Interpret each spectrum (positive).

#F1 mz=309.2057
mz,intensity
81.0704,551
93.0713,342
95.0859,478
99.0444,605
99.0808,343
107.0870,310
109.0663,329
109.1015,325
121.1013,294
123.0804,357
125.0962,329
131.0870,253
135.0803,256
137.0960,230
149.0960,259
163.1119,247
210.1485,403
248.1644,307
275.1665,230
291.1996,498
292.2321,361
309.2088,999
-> Fragments with one fitting formula: 163.1119 C11H15O+, 125.0962 C8H13O+, 123.0804 C8H11O+, 121.1013 C9H13+, 109.1015 C8H13+, 99.0808 C6H11O+, 99.0444 C5H7O2+, 95.0859 C7H11+, 81.0704 C6H9+. No formula scored well. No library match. Retention 237 s.

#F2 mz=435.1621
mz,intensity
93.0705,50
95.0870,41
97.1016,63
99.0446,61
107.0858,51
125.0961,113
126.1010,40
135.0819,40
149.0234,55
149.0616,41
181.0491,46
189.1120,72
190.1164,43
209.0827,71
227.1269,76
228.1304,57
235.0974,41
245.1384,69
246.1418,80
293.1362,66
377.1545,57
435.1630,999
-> Best ion formula, uncertain: C22H27O9+. Another ion of the same compound would help confirm this. Retention 237 s.

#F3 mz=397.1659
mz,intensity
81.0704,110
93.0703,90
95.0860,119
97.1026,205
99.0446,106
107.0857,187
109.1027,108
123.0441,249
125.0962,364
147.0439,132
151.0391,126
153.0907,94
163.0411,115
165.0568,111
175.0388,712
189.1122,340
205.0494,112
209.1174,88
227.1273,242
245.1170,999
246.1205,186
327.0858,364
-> Fragments with one fitting formula: 125.0962 C8H13O+, 123.0441 C7H7O2+, 107.0857 C8H11+, 99.0446 C5H7O2+, 95.0860 C7H11+, 93.0703 C7H9+, 81.0704 C6H9+. Candidate ion formulas, none certain: C23H25O6+ (score 0.12, explains 80%). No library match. Retention 237 s.

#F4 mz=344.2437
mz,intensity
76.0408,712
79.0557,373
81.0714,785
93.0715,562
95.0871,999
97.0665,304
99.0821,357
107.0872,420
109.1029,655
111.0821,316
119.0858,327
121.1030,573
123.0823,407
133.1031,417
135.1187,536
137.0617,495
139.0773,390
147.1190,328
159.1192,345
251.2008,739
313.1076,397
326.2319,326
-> Best ion formula, uncertain: C18H34NO5+. A better scan would help confirm this. Much of the strong signal is not assigned to this ion. Retention 238 s.

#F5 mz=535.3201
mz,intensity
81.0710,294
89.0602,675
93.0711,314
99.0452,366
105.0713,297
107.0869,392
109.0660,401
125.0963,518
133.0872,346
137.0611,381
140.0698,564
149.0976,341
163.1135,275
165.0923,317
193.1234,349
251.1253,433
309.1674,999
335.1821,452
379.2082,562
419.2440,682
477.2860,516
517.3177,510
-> Fragments with one fitting formula: 125.0963 C8H13O+, 89.0602 C4H9O2+. Commonly read as 89.0602 (polyethylene glycol unit), though other structures fit. No formula scored well. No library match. Retention 238 s.

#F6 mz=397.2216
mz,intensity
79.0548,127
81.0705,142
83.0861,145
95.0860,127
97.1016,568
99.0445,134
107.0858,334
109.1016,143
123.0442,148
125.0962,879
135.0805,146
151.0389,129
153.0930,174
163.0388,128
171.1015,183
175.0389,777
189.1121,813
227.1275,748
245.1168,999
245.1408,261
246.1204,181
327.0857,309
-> Fragments with one fitting formula: 135.0805 C9H11O+, 125.0962 C8H13O+, 123.0442 C7H7O2+, 109.1016 C8H13+, 107.0858 C8H11+, 99.0445 C5H7O2+, 97.1016 C7H13+, 95.0860 C7H11+, 83.0861 C6H11+, 81.0705 C6H9+, 79.0548 C6H7+. No formula scored well. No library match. Retention 239 s.

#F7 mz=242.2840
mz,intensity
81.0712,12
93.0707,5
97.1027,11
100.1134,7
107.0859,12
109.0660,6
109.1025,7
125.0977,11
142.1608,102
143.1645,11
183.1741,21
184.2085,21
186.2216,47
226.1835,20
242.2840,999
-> Ion formula C16H36N+; adduct and structure open. A better scan would help confirm this. Retention 239 s.

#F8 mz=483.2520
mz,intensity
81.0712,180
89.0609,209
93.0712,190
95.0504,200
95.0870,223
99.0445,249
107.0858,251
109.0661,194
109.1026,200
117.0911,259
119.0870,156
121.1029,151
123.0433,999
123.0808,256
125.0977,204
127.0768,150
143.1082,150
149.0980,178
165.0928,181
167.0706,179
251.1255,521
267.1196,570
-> Fragments with one fitting formula: 123.0808 C8H11O+, 117.0911 C6H13O2+, 107.0858 C8H11+, 99.0445 C5H7O2+. No formula scored well. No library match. Retention 239 s.

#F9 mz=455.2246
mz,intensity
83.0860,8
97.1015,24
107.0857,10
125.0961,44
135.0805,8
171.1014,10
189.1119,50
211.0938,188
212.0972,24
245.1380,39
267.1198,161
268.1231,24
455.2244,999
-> Best ion formula, uncertain: C21H36NaO9+. Retention 240 s.
Assigned peaks: 455.2244 C21H36NaO9+ precursor; 267.1198 C12H20NaO5+; 245.1380 C12H21O5+; 211.0938 C9H16NaO4+; 189.1119 C9H17O4+; 171.1014 C9H15O3+; 135.0805 C9H11O+; 125.0961 C8H13O+; 107.0857 C8H11+; 97.1015 C7H13+; 83.0860 C6H11+

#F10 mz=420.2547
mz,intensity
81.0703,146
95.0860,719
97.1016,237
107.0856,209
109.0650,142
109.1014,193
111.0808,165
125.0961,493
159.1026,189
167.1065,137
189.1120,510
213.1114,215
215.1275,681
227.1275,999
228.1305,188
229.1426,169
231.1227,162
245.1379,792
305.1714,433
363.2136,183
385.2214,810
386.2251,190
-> Fragments with one fitting formula: 125.0961 C8H13O+, 111.0808 C7H11O+, 109.1014 C8H13+, 109.0650 C7H9O+, 107.0856 C8H11+, 97.1016 C7H13+, 95.0860 C7H11+, 81.0703 C6H9+. No formula scored well. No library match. Retention 240 s.

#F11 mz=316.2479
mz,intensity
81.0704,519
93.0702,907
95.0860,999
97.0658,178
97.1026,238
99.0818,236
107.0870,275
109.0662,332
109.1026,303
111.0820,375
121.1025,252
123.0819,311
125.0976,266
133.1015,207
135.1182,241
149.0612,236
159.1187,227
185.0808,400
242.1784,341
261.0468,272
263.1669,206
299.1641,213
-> Ion formula C17H34NO4+; adduct and structure open. A better scan would help confirm this. Retention 240 s.

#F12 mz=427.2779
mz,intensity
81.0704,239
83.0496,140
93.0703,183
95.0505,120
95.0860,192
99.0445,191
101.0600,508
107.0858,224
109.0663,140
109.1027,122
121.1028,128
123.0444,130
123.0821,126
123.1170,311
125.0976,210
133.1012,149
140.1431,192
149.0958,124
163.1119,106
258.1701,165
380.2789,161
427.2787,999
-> Fragments with one fitting formula: 163.1119 C11H15O+, 140.1431 C9H18N+, 133.1012 C10H13+, 123.1170 C9H15+, 123.0444 C7H7O2+, 107.0858 C8H11+, 101.0600 C5H9O2+, 99.0445 C5H7O2+, 95.0860 C7H11+, 93.0703 C7H9+, 83.0496 C5H7O+, 81.0704 C6H9+. No formula scored well. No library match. Retention 241 s.

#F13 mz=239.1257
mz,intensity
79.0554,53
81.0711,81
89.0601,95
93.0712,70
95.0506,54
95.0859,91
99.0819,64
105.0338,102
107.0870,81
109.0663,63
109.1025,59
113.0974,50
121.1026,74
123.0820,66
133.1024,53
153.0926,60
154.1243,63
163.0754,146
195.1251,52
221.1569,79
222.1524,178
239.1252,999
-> Best ion formula, uncertain: C11H20NaO4+. This spectrum alone may not be enough to confirm it. Retention 241 s.

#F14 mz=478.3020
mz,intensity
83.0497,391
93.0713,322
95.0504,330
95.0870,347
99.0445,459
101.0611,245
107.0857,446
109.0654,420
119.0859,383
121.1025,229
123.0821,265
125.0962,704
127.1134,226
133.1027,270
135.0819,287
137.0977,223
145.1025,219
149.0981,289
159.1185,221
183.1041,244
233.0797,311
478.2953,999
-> Fragments with one fitting formula: 125.0962 C8H13O+, 119.0859 C9H11+, 109.0654 C7H9O+, 107.0857 C8H11+, 99.0445 C5H7O2+, 83.0497 C5H7O+. No formula scored well. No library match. Retention 242 s.

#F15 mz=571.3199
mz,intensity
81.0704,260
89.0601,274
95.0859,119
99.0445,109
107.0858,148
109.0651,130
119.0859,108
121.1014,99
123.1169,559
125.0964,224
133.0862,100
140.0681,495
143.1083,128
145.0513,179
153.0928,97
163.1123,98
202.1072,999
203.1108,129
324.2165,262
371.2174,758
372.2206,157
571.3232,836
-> Fragments with one fitting formula: 163.1123 C11H15O+, 145.0513 C7H5N4+, 133.0862 C6H13O3+, 125.0964 C8H13O+, 123.1169 C9H15+, 121.1014 C9H13+, 119.0859 C9H11+, 109.0651 C7H9O+, 107.0858 C8H11+, 99.0445 C5H7O2+, 95.0859 C7H11+, 89.0601 C4H9O2+, 81.0704 C6H9+. Commonly read as 89.0601 (polyethylene glycol unit), though other structures fit. No formula scored well. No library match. Retention 242 s.

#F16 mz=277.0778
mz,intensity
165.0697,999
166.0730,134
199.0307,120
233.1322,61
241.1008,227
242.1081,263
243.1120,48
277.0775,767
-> [M+H-H2O]+ of C19H15ClO; best candidate, uncertain: (2-Chlorophenyl)diphenylmethanol, OC(c1ccccc1)(c1ccccc1)c1ccccc1Cl. (p = 0.69). Retention 244 s.
Assigned peaks: 277.0775 C19H14Cl+ precursor; 241.1008 C19H13+ loss of HCl; 199.0307 C13H8Cl+ loss of C6H6; 165.0697 C13H9+
Candidates for C19H15ClO [M+H-H2O]+, with the chance of each: (2-Chlorophenyl)diphenylmethanol, OC(c1ccccc1)(c1ccccc1)c1ccccc1Cl: 0.69; (4-chlorophenyl)-diphenylmethanol, OC(c1ccccc1)(c1ccccc1)c1ccc(Cl)cc1: 0.03; other: 0.28

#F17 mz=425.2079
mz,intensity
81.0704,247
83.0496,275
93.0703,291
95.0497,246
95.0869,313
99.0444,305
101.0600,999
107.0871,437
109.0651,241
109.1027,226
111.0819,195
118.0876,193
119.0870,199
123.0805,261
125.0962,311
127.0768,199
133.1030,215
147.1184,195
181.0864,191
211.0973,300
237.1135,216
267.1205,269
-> Fragments with one fitting formula: 125.0962 C8H13O+, 123.0805 C8H11O+, 109.0651 C7H9O+, 101.0600 C5H9O2+, 99.0444 C5H7O2+, 95.0497 C6H7O+, 93.0703 C7H9+, 83.0496 C5H7O+, 81.0704 C6H9+. No formula scored well. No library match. Retention 244 s.

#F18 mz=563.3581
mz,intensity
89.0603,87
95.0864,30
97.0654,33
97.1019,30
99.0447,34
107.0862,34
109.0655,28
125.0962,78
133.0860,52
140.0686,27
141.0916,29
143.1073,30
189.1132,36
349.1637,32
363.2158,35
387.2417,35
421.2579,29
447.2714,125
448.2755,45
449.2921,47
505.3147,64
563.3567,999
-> Fragments with one fitting formula: 143.1073 C8H15O2+, 141.0916 C8H13O2+, 133.0860 C6H13O3+, 125.0962 C8H13O+, 109.0655 C7H9O+, 107.0862 C8H11+, 99.0447 C5H7O2+, 97.1019 C7H13+, 97.0654 C6H9O+, 95.0864 C7H11+, 89.0603 C4H9O2+. Commonly read as 133.0860 (polyethylene glycol unit), 89.0603 (polyethylene glycol unit), though other structures fit. No formula scored well. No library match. Retention 246 s.

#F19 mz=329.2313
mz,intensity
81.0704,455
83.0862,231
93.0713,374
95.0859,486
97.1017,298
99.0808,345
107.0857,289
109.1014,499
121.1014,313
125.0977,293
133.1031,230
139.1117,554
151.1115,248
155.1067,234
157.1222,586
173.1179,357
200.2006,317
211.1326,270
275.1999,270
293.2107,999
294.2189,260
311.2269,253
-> C18H33O5+; most likely C18H32O5 as [M+H]+. No structure assigned. (p = 0.81). Retention 247 s.
Assigned peaks: 294.2189 C18H30O3+•; 293.2107 C18H29O3+ loss of 2 H2O; 275.1999 C18H27O2+ loss of 3 H2O; 211.1326 C12H19O3+; 173.1179 C9H17O3+; 157.1222 C9H17O2+; 155.1067 C9H15O2+; 151.1115 C10H15O+; 139.1117 C9H15O+; 121.1014 C9H13+; 109.1014 C8H13+; 107.0857 C8H11+; 99.0808 C6H11O+; 97.1017 C7H13+; 95.0859 C7H11+; 83.0862 C6H11+; 81.0704 C6H9+

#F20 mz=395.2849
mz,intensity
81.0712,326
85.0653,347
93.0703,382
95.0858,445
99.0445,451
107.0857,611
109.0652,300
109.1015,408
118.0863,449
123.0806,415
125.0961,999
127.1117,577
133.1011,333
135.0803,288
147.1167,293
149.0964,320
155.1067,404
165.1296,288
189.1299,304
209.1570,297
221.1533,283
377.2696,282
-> Fragments with one fitting formula: 155.1067 C9H15O2+, 149.0964 C10H13O+, 147.1167 C11H15+, 133.1011 C10H13+, 127.1117 C8H15O+, 125.0961 C8H13O+, 123.0806 C8H11O+, 118.0863 C5H12NO2+, 109.1015 C8H13+, 109.0652 C7H9O+, 107.0857 C8H11+, 99.0445 C5H7O2+, 95.0858 C7H11+, 93.0703 C7H9+, 85.0653 C5H9O+. No formula scored well. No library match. Retention 247 s.

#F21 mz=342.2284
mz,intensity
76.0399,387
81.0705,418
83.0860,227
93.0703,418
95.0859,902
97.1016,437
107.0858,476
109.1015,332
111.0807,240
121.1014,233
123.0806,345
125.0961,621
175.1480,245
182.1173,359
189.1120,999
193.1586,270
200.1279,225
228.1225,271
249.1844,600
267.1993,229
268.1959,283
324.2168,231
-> A weak lead: FA 16:2;O2 amide of glycine, C18H31NO5, [M+H]+. (p = 0.54). Retention 247 s.
Assigned peaks: 324.2168 C18H30NO4+ loss of H2O; 249.1844 C16H25O2+ loss of C2H7NO3; 228.1225 C11H18NO4+; 200.1279 C10H18NO3+; 193.1586 C13H21O+; 189.1120 C9H17O4+; 182.1173 C10H16NO2+; 175.1480 C13H19+; 125.0961 C8H13O+; 123.0806 C8H11O+; 121.1014 C9H13+; 111.0807 C7H11O+; 109.1015 C8H13+; 107.0858 C8H11+; 97.1016 C7H13+; 95.0859 C7H11+; 93.0703 C7H9+; 83.0860 C6H11+; 81.0705 C6H9+; 76.0399 C2H6NO2+

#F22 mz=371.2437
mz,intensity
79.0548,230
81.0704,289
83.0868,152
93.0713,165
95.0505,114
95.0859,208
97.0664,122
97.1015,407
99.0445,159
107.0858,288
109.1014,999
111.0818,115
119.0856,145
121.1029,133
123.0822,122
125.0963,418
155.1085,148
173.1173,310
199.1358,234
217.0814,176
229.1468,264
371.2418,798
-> Best ion formula, uncertain: C20H35O6+. A better scan would help confirm this. (p = 0.74). Retention 248 s.
Assigned peaks: 371.2418 C20H35O6+ precursor; 173.1173 C9H17O3+; 125.0963 C8H13O+; 119.0856 C9H11+; 109.1014 C8H13+; 107.0858 C8H11+; 99.0445 C5H7O2+; 97.1015 C7H13+; 95.0859 C7H11+; 81.0704 C6H9+; 79.0548 C6H7+

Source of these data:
Listed for the study as a whole: Homo sapiens, environmental samples
MS platform: Orbitrap (Q-Exactive)
Preparation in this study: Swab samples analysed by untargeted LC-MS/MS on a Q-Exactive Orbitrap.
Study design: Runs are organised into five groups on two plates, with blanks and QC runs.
Run details: material: swab
